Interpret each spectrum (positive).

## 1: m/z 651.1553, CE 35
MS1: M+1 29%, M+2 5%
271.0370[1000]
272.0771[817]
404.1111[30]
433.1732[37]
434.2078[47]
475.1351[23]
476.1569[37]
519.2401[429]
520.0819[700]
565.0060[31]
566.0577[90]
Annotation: Composition C29H31O17+; not identified further. A better scan would help confirm this. Elutes at 3054 s.

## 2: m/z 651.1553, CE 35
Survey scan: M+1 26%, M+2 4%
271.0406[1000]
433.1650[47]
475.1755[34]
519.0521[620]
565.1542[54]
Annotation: Composition C29H31O17+; not identified further. A better scan would help confirm this. Elutes at 3055 s.

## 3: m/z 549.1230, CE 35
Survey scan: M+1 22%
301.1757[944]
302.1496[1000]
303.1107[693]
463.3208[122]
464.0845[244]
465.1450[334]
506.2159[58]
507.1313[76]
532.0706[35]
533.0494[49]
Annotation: Tentative composition C25H25O14+. A better scan would help confirm this. Some main peaks are unassigned, so the spectrum may be mixed. Elutes at 3055 s.

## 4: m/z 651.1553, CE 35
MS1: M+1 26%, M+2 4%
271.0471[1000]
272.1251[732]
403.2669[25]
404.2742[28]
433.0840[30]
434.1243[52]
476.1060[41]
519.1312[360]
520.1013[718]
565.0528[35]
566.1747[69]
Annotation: Composition C29H31O17+; not identified further. A better scan would help confirm this. Elutes at 3056 s.
Fragment ions: m/z 520.1013 C27H20O11+• | m/z 272.1251 C13H20O6+•

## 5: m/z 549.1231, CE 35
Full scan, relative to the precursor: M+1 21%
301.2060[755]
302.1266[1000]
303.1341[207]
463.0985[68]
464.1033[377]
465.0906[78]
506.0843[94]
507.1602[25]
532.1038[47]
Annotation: Tentative composition C25H25O14+. A better scan would help confirm this. Some main peaks are unassigned, so the spectrum may be mixed. Elutes at 3057 s.

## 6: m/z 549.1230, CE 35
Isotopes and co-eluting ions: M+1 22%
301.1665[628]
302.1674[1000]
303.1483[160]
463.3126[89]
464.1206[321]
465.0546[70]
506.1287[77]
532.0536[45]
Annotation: Tentative composition C25H25O14+. A better scan would help confirm this. Elutes at 3059 s.

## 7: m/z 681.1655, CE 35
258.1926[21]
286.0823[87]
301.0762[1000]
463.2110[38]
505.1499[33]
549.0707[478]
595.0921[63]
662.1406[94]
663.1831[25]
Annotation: Tentative formulas, best first: C30H33O18+ 0.95. The first would be C30H32O18 as [M+H]+. Assuming C30H33O18+: fragments: 595.0921 C25H23O17+, 549.0707 C20H21O18+, 301.0762 C9H17O11+. The spectrum may be mixed. Elutes at 3068 s.

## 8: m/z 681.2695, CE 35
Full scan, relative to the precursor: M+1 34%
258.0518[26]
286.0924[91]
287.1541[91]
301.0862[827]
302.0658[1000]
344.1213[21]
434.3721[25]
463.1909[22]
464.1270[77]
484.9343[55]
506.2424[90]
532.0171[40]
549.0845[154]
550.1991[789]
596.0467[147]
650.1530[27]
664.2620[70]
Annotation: Tentative formulas, best first: C28H45N2O17+ 0.08. Elutes at 3069 s.

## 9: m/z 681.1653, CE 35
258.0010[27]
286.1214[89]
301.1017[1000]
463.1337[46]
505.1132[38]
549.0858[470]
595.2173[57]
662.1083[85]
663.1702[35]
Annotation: Tentative formulas, best first: C22H39N2O18P2+ 0.16. The spectrum may be mixed. Elutes at 3070 s.

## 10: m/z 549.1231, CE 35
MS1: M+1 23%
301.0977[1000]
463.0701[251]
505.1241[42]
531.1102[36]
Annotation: Tentative composition C25H25O14+. A better scan would help confirm this. Some main peaks are unassigned, so the spectrum may be mixed. Elutes at 3071 s.

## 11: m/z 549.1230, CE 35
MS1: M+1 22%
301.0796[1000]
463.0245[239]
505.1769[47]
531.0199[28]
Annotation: Tentative composition C25H25O14+. A better scan would help confirm this. Some main peaks are unassigned, so the spectrum may be mixed. Elutes at 3073 s.

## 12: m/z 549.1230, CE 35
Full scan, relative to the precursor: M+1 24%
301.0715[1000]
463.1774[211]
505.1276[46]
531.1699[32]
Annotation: Tentative composition C25H25O14+. Elutes at 3075 s.
Candidates, with the chance of each: Peonidin 3-(6''-malonyl-glucoside), COc1cc(-c2[o+]c3cc(O)cc(O)c3cc2OC2OC(COC(=O)CC(=O)O)C(O)C(O)C2O)ccc1O as [M]+: 17% | COc1c(OC2OC(COC(=O)CC(=O)O)C(O)C(O)C2O)cc2oc(-c3ccc(O)cc3)cc(=O)c2c1O as [M+H]+: 5% | Luteolin 4'-methyl ether 7-(6''-malonylglucoside), COc1ccc(-c2cc(=O)c3c(O)cc(OC4OC(COC(=O)CC(=O)O)C(O)C(O)C4O)cc3o2)cc1O as [M+H]+: 5% | COc1c(OC2OC(COC(=O)CC(=O)O)C(O)C(O)C2O)cc2occ(-c3ccc(O)cc3)c(=O)c2c1O as [M+H]+: 4% | something else: 69%
Fragment ions: m/z 301.0715 C16H13O6+

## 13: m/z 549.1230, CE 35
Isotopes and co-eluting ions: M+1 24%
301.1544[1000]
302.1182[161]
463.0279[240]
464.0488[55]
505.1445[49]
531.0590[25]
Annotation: Tentative composition C25H25O14+. A better scan would help confirm this. Some main peaks are unassigned, so the spectrum may be mixed. Elutes at 3075 s.

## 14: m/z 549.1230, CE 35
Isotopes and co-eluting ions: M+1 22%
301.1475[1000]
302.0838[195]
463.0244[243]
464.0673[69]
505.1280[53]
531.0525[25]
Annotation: Tentative composition C25H25O14+. A better scan would help confirm this. Elutes at 3077 s.

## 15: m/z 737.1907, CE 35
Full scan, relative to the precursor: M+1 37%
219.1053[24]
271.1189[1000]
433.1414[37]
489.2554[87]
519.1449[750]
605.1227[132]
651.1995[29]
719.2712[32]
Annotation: Tentative formulas, best first: C27H38N4O18P+ 0.17. Elutes at 3079 s.

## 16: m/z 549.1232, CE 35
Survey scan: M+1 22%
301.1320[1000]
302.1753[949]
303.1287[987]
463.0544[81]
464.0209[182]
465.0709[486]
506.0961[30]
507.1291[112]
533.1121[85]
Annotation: Tentative composition C25H25O14+. A better scan would help confirm this. Some main peaks are unassigned, so the spectrum may be mixed. Elutes at 3082 s.

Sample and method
Listed for the study as a whole: Petroselinum crispum, blank sample
Instrument: LTQ-FT (Thermo Fisher Scientific)
This injection: tissue: shoot; organism: Petroselinum crispum; treatment: greenhouse grown, 15N labeled
Dataset: LC-MS analysis of parsley
